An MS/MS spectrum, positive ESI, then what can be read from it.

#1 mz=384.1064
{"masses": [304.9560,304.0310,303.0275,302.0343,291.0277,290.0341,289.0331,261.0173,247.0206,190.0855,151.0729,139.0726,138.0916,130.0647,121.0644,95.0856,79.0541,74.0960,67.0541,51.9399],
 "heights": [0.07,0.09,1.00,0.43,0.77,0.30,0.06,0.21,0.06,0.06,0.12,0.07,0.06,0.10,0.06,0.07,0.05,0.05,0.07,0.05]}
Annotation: By mass alone: 130.0647 C9H8N+, 121.0644 C8H9O+, 95.0856 C7H11+, 74.0960 C4H12N+, 67.0541 C5H7+. Retention time: 105 s.

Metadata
Species: Alternaria
Mass spectrometer: Q Exactive
This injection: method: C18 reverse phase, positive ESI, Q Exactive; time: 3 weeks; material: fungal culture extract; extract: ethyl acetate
Dataset: Chemical and Genetic Fungal Diversity
Repository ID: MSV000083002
